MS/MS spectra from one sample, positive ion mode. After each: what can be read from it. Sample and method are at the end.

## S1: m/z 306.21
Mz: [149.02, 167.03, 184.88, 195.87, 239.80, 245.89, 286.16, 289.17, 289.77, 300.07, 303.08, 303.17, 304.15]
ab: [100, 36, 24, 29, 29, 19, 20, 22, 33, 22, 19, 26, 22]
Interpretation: Ion formula probably C18H28NO3+. RT = 15.6 min

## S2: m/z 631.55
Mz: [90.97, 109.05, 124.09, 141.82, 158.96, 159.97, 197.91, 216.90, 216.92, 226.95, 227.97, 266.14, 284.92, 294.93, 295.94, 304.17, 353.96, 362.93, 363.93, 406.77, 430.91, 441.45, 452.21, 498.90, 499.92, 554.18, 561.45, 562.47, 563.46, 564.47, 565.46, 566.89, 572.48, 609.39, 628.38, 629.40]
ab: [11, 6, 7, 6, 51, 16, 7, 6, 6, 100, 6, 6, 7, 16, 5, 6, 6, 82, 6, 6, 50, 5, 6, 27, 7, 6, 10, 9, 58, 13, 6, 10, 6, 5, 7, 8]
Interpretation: Likely inorganic or metal-containing ion. Confidence 0.65. RT = 20.1 min

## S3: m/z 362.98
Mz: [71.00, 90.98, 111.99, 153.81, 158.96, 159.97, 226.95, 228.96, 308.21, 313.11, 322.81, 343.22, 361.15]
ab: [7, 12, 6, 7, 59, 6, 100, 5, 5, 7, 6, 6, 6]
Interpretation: Likely inorganic or metal-containing ion. Confidence 0.80. RT = 20.1 min

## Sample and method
Organism listed for the study: Microbial and fungal isolates from lichen
Mass spectrometer: maXis
Study design: Microbial isolates (bacteria, fungi, cyanobacteria) were cultured from a Peltigera hymenina lichen on different agar media and extracted for LC-MS/MS. The data were co-networked with lichen scrape spectra to assign molecules to producer microbes.
Sample metadata: material: agar culture extract
Title: Lichen isolates
Accession: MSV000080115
